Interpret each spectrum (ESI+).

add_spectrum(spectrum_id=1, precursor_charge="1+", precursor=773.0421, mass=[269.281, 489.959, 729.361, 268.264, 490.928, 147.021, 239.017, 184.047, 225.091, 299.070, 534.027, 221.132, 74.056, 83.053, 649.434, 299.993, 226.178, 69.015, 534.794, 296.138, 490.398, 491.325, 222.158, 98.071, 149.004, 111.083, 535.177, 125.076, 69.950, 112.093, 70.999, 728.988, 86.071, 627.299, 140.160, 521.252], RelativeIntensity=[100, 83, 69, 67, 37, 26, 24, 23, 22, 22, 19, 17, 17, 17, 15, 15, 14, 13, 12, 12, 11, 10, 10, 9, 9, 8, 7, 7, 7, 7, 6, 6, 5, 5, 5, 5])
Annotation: Not annotated. Observed at 1503 s.

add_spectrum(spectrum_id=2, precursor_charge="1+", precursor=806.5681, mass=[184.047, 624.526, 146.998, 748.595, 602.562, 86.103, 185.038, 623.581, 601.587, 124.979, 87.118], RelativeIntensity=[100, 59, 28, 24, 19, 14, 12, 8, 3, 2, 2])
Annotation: Tentative composition C46H81NO8P+. A better scan would help confirm this. Some main peaks are unassigned, so the spectrum may be mixed. Observed at 1504 s.

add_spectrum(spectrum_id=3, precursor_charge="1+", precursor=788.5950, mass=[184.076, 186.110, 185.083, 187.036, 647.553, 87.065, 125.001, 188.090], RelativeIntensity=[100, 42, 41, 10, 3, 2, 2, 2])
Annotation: Tentative composition C47H83NO6P+. Observed at 1504 s.
Assigned peaks: m/z 184.076 C12H10NO+; m/z 185.083 C12H11NO+•; m/z 187.036 C4H12O6P+

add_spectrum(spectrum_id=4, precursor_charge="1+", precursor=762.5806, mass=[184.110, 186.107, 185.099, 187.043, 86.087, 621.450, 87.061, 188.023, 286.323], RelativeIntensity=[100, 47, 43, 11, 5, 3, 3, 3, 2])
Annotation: Tentative composition C45H81NO6P+. Another ion of the same compound would help confirm this. Observed at 1504 s.

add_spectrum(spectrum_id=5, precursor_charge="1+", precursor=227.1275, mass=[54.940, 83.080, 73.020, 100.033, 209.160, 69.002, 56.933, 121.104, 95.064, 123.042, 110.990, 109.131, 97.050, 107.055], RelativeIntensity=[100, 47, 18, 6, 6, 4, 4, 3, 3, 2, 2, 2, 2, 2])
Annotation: Ion formula C12H19O4+; adduct and structure open. A better scan would help confirm this. Some main peaks are unassigned, so the spectrum may be mixed. Observed at 1504 s.

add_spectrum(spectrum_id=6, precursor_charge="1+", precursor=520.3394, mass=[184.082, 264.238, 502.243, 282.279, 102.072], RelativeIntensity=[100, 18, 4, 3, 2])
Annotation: Tentative composition C26H51NO7P+. A better scan would help confirm this. Observed at 1504 s.

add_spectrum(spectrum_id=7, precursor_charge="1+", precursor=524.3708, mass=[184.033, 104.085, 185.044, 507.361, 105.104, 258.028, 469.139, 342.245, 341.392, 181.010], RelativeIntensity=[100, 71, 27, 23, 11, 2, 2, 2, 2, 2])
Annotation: Tentative composition C26H55NO7P+. A better scan would help confirm this. Some main peaks are unassigned, so the spectrum may be mixed. Observed at 1504 s.

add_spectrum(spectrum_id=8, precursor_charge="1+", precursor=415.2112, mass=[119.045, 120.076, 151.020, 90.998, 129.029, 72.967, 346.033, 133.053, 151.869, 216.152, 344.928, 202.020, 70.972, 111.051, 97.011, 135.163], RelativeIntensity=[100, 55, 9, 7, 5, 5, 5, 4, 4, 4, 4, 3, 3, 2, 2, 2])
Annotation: Tentative composition C24H31O6+. A better scan would help confirm this. Some main peaks are unassigned, so the spectrum may be mixed. Observed at 1505 s.

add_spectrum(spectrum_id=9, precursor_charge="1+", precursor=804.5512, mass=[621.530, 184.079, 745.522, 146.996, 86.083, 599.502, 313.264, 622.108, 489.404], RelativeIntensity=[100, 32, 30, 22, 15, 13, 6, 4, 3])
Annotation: Ion formula C44H80NNaO8P+; adduct and structure open. A better scan would help confirm this. Observed at 1505 s.

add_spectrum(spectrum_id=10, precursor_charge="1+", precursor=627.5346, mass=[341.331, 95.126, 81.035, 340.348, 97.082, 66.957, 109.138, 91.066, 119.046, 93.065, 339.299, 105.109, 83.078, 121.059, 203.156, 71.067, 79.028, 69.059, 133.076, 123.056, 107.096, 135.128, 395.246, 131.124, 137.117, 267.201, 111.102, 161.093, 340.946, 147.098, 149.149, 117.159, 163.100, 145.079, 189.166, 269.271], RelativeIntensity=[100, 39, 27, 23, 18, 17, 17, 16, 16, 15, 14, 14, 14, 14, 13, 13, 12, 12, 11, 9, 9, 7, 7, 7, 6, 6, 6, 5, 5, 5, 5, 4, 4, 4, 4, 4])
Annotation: Ion formula C41H71O4+; adduct and structure open. A better scan would help confirm this. Some main peaks are unassigned, so the spectrum may be mixed. Observed at 1505 s.

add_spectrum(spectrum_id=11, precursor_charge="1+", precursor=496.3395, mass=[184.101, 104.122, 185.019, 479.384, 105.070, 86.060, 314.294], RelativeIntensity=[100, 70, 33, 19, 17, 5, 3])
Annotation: Ion formula C24H51NO7P+; adduct and structure open. A better scan would help confirm this. Some main peaks are unassigned, so the spectrum may be mixed. Observed at 1505 s.

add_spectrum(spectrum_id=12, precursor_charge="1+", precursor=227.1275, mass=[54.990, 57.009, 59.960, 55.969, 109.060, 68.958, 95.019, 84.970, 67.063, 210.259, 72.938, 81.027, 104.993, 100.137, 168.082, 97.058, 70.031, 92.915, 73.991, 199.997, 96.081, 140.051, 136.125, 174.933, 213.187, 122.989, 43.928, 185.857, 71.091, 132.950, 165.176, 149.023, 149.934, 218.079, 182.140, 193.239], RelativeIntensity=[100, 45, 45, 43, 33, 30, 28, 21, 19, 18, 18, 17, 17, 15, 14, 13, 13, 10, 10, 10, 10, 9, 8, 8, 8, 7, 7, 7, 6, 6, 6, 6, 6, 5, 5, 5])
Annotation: Ion formula C12H19O4+; adduct and structure open. A better scan would help confirm this. Some main peaks are unassigned, so the spectrum may be mixed. Observed at 1505 s.

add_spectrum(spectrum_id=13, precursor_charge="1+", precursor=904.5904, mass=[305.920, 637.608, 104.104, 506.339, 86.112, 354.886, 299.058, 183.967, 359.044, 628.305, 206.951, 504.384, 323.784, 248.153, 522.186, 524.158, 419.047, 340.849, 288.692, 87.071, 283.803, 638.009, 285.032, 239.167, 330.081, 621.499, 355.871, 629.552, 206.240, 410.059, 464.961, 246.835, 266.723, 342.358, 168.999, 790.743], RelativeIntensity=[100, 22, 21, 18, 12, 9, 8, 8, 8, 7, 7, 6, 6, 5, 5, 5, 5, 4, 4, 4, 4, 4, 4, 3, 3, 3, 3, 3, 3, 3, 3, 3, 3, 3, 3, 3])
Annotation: Tentative composition C47H87NO13P+. Some main peaks are unassigned, so the spectrum may be mixed. Observed at 1505 s.

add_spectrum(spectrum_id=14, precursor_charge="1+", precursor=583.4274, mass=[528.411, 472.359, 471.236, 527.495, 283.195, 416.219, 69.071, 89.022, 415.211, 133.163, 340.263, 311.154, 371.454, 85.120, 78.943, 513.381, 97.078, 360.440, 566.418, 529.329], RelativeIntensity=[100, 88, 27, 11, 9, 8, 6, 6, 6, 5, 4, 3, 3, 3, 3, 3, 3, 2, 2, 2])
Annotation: Tentative composition C37H60O3P+. A better scan would help confirm this. Some main peaks are unassigned, so the spectrum may be mixed. Observed at 1506 s.

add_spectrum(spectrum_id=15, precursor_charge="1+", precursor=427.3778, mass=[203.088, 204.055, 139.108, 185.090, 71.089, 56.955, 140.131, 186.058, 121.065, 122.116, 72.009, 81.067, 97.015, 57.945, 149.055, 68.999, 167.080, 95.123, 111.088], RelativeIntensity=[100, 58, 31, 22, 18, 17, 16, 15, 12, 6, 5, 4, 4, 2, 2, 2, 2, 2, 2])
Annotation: Ion formula C26H51O4+; adduct and structure open. A better scan would help confirm this. Some main peaks are unassigned, so the spectrum may be mixed. Observed at 1506 s.

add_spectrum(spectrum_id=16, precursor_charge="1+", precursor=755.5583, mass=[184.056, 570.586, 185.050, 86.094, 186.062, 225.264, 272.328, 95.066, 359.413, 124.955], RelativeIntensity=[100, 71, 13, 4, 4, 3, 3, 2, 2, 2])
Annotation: Tentative composition C43H80O8P+. Another ion of the same compound would help confirm this. Observed at 1506 s.

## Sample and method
Organism: Homo sapiens
Mass spectrometer: Orbitrap Eclipse
Method: MS/MS in quadrupole linear ion trap
Material: plasma (NIST SRM 1950 reference material)
Project: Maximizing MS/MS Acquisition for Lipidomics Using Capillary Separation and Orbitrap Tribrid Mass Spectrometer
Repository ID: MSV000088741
